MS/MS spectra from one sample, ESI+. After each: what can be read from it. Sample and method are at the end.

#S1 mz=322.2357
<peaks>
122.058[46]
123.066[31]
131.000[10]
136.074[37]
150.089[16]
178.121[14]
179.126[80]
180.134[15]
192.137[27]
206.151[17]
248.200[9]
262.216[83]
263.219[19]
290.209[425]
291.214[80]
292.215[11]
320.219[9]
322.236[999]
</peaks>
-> [M+H]+ of C19H31NO3; a weak lead is methyl 12-(5-hydroxy-6-methyl-2-pyridinyl)dodecanoate, COC(=O)CCCCCCCCCCCc1ccc(O)c(C)n1 or something close to it. (p = 0.50). Retention 4.8 min.
Fragment ions: 122.058 = C7H8NO+ | 136.074 = C8H10NO+ | 192.137 = C12H18NO+ | 262.216 = C17H28NO+ (loss of C2H4O2) | 290.209 = C18H28NO2+ (loss of CH4O) | 322.236 = C19H32NO3+ (precursor)
Possible structures for C19H31NO3 [M+H]+ (probability): methyl 12-(5-hydroxy-6-methyl-2-pyridinyl)dodecanoate, COC(=O)CCCCCCCCCCCc1ccc(O)c(C)n1: 27% | none of these: 73%

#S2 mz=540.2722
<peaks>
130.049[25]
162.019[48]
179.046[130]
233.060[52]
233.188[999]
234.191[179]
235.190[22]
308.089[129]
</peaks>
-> Best ion formula, uncertain: C26H42N3O7S+. Class: Carboxylic acids and derivatives. (p = 0.78). Retention 4.8 min.
Fragment ions: 162.019 = C5H8NO3S+ | 233.060 = C13H13O2S+ | 233.188 = C16H25O+ | 308.089 = C10H18N3O6S+

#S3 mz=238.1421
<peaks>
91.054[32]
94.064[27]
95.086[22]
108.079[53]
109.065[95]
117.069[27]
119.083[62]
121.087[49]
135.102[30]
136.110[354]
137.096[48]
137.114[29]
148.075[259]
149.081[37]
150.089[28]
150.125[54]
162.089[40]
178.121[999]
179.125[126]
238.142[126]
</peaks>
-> Ion C13H20NO3+, likely [M+H]+ of C13H19NO3; structure open. (p = 0.85). Retention 5.0 min.
Fragment ions: 108.079 = C7H10N+ | 109.065 = C7H9O+ | 119.083 = C9H11+ | 136.110 = C9H14N+ | 137.096 = C9H13O+ | 148.075 = C9H10NO+ (loss of C4H10O2) | 162.089 = C10H12NO+ (loss of C3H8O2) | 178.121 = C11H16NO+ (loss of C2H4O2) | 238.142 = C13H20NO3+ (precursor)

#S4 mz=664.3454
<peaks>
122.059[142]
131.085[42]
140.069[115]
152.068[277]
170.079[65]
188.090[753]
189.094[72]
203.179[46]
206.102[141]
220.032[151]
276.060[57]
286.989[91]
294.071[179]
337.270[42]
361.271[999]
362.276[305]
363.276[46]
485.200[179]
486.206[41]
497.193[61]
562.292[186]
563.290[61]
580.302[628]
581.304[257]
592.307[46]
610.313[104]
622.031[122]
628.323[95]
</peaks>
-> Ion C31H55NO12P+, likely [M+H]+ of C31H54NO12P; structure open. (p = 0.81). Retention 6.1 min.
Fragment ions: 122.059 = C7H8NO+ | 131.085 = C10H11+ | 140.069 = C7H10NO2+ | 152.068 = C8H10NO2+ | 170.079 = C8H12NO3+ | 188.090 = C8H14NO4+ | 203.179 = C15H23+ | 206.102 = C8H16NO5+ | 276.060 = C10H15NO6P+ | 337.270 = C21H37O3+ | 361.271 = C23H37O3+ | 563.290 = C27H48O10P+ | 628.323 = C31H51NO10P+ (loss of 2 H2O)
Possible structures for C31H54NO12P [M+H]+ (probability): CCCCCC=CCC=CCC=CCC=CCCCC(=O)OC(CO)COP(=O)(O)OCCNCC1(O)OCC(O)C(O)C1O (in silico): 13% | CCCCCC=CCC=CCC=CCC=CCCCC(=O)OCC(O)COP(=O)(O)OCCNCC1(O)OCC(O)C(O)C1O (in silico): 6% | none of these: 81%

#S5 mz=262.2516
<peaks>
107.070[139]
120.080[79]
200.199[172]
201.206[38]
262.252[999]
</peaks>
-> Ion formula C18H32N+; adduct and structure open. This scan alone may not settle the call. Retention 6.2 min.

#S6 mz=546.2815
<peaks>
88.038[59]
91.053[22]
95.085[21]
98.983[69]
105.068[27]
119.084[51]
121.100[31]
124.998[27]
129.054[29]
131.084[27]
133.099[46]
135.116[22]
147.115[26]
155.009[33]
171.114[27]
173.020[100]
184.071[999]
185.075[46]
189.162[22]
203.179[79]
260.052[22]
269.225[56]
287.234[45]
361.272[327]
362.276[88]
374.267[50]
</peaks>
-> Tentatively the lipid LPS 20:4 (C26H44NO9P, [M+H]+). (p = 0.58). Retention 6.2 min.
Fragment ions: 88.038 = C3H6NO2+ | 98.983 = H4O4P+ | 119.084 = C9H11+ | 133.099 = C10H13+ | 173.020 = C3H10O6P+ | 184.071 = C5H15NO4P+ | 203.179 = C15H23+ | 269.225 = C20H29+ | 287.234 = C20H31O+ | 361.272 = C23H37O3+ | 374.267 = C23H36NO3+

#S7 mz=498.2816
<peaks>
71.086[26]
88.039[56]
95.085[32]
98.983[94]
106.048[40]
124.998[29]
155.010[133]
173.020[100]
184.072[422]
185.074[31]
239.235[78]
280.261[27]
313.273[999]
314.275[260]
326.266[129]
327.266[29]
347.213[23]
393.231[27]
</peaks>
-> Likely the lipid LPS 16:0 (C22H44NO9P, [M+H]+). (p = 0.74). Retention 6.4 min.
Fragment ions: 88.039 = C3H6NO2+ | 98.983 = H4O4P+ | 155.010 = C3H8O5P+ | 184.072 = C5H15NO4P+ | 239.235 = C16H31O+ | 313.273 = C19H37O3+ | 326.266 = C19H36NO3+

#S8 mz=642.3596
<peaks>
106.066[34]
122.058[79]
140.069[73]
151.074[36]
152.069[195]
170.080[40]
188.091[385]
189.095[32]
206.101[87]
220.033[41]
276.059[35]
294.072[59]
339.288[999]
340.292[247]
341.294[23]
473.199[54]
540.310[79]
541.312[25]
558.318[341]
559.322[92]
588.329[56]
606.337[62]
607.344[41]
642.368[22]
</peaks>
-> Ranked ion formulas (unconfirmed): C36H52NO9+ (score 0.11, explains 97%). Retention 6.4 min.

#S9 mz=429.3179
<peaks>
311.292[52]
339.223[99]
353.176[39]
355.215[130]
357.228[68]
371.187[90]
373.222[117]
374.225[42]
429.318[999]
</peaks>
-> Best ion formula, uncertain: C24H45O6+. This scan alone may not settle the call. Retention 7.3 min.

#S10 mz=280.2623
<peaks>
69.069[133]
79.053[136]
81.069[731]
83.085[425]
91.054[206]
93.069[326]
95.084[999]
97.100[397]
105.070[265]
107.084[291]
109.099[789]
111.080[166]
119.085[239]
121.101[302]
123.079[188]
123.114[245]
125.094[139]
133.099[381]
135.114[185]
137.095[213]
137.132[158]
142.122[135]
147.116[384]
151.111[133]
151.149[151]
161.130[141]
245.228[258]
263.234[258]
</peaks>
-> Likely the lipid FA 18:2 amide (C18H33NO, [M+H]+). (p = 0.77). Retention 7.5 min.
Fragment ions: 69.069 = C5H9+ | 79.053 = C6H7+ | 81.069 = C6H9+ | 83.085 = C6H11+ | 91.054 = C7H7+ | 93.069 = C7H9+ | 95.084 = C7H11+ | 97.100 = C7H13+ | 105.070 = C8H9+ | 107.084 = C8H11+ | 109.099 = C8H13+ | 111.080 = C7H11O+ | 119.085 = C9H11+ | 121.101 = C9H13+ | 123.079 = C8H11O+ | 123.114 = C9H15+ | 133.099 = C10H13+ | 137.095 = C9H13O+ | 137.132 = C10H17+ | 142.122 = C8H16NO+ | 147.116 = C11H15+ | 151.111 = C10H15O+ | 263.234 = C18H31O+ (loss of NH3)

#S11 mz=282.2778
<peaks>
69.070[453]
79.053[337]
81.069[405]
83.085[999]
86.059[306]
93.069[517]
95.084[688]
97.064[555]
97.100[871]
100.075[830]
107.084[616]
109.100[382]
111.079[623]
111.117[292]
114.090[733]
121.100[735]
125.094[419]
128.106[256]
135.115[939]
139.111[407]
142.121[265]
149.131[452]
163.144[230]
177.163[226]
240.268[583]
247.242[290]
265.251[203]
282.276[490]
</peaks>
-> Tentatively the lipid FA 18:1 amide (C18H35NO, [M+H]+). (p = 0.51). Retention 8.0 min.
Fragment ions: 69.070 = C5H9+ | 79.053 = C6H7+ | 81.069 = C6H9+ | 83.085 = C6H11+ | 86.059 = C4H8NO+ | 93.069 = C7H9+ | 95.084 = C7H11+ | 97.064 = C6H9O+ | 97.100 = C7H13+ | 100.075 = C5H10NO+ | 107.084 = C8H11+ | 109.100 = C8H13+ | 111.079 = C7H11O+ | 111.117 = C8H15+ | 114.090 = C6H12NO+ | 121.100 = C9H13+ | 125.094 = C8H13O+ | 128.106 = C7H14NO+ | 135.115 = C10H15+ | 139.111 = C9H15O+ | 142.121 = C8H16NO+ | 149.131 = C11H17+ | 240.268 = C16H34N+ (loss of C2H2O) | 247.242 = C18H31+ (loss of H2O + NH3) | 265.251 = C18H33O+ (loss of NH3) | 282.276 = C18H36NO+ (precursor)

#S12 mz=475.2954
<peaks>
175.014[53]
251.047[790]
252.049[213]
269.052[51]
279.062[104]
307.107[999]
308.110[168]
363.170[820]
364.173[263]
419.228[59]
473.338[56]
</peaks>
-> Ion C28H44O4P+, likely [M+H]+ of C28H43O4P; structure open. Class: Organic phosphoric acids and derivatives. (p = 0.90). Retention 8.0 min.
Fragment ions: 175.014 = C6H8O4P+ | 307.107 = C16H20O4P+ | 363.170 = C20H28O4P+ | 419.228 = C24H36O4P+ (loss of C4H8)
Possible structures for C28H43O4P [M+H]+ (probability): bis(2,4-ditert-butylphenyl) hydrogen phosphate, CC(C)(C)c1ccc(OP(=O)(O)Oc2ccc(C(C)(C)C)cc2C(C)(C)C)c(C(C)(C)C)c1: 30% | bis(2,6-ditert-butylphenyl) hydrogen phosphate, CC(C)(C)c1cccc(C(C)(C)C)c1OP(=O)(O)Oc1c(C(C)(C)C)cccc1C(C)(C)C: 7% | CC(C)(C)CC(C)(C)c1ccc(OP(=O)(O)Oc2ccc(C(C)(C)CC(C)(C)C)cc2)cc1: 4% | bis(3,5-ditert-butylphenyl) hydrogen phosphate, CC(C)(C)c1cc(OP(=O)(O)Oc2cc(C(C)(C)C)cc(C(C)(C)C)c2)cc(C(C)(C)C)c1: 3% | none of these: 56%

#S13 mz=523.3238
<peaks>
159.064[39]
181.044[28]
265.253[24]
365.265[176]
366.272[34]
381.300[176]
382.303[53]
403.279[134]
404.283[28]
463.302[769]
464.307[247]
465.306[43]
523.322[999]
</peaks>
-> [M+Na]+ of C27H48O8; a weak lead is 2,3-diacetyloxypropyl 12-acetyloxyoctadecanoate, CCCCCCC(CCCCCCCCCCC(=O)OCC(COC(C)=O)OC(C)=O)OC(C)=O or something close to it. (p = 0.52). Retention 8.7 min.
Fragment ions: 159.064 = C7H11O4+ | 381.300 = C23H41O4+ | 523.322 = C27H48NaO8+ (precursor)
Possible structures for C27H48O8 [M+Na]+ (probability): 2,3-diacetyloxypropyl 12-acetyloxyoctadecanoate, CCCCCCC(CCCCCCCCCCC(=O)OCC(COC(C)=O)OC(C)=O)OC(C)=O: 37% | 1,3-diacetyloxypropan-2-yl 12-acetyloxyoctadecanoate, CCCCCCC(CCCCCCCCCCC(=O)OC(COC(C)=O)COC(C)=O)OC(C)=O: 7% | CCCCCCCC(CCCCCCCCCC(=O)OCC(COC(C)=O)OC(C)=O)OC(C)=O: 6% | 2,3-diacetyloxypropyl 3-acetyloxyoctadecanoate, CCCCCCCCCCCCCCCC(CC(=O)OCC(COC(C)=O)OC(C)=O)OC(C)=O: 3% | none of these: 47%

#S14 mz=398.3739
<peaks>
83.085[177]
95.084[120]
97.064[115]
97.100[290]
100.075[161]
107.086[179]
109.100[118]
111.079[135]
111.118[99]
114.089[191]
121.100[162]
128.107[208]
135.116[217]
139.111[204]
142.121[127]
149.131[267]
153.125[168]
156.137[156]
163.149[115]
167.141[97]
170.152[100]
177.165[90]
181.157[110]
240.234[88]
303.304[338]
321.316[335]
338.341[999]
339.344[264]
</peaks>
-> Fragments with one fitting formula: 135.116 C10H15+, 128.107 C7H14NO+, 109.100 C8H13+, 107.086 C8H11+, 97.100 C7H13+, 83.085 C6H11+. Retention 9.2 min.

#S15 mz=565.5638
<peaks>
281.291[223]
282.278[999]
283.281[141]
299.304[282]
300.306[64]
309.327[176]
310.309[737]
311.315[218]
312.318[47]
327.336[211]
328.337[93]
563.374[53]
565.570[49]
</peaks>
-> [M+H]+ of C36H72N2O2; probably N-[2-(hexadecanoylamino)ethyl]octadecanamide, CCCCCCCCCCCCCCCCCC(=O)NCCNC(=O)CCCCCCCCCCCCCCC or a near isomer. Class: Fatty Acyls. (p = 0.73). Retention 9.4 min.
Fragment ions: 281.291 = C18H37N2+ | 282.278 = C18H36NO+ | 299.304 = C18H39N2O+ | 310.309 = C20H40NO+ | 327.336 = C20H43N2O+
Possible structures for C36H72N2O2 [M+H]+ (probability): N-[2-(hexadecanoylamino)ethyl]octadecanamide, CCCCCCCCCCCCCCCCCC(=O)NCCNC(=O)CCCCCCCCCCCCCCC: 73% | none of these: 27%

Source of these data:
Organism or sample type: Mus musculus
MS platform: impact
Preparation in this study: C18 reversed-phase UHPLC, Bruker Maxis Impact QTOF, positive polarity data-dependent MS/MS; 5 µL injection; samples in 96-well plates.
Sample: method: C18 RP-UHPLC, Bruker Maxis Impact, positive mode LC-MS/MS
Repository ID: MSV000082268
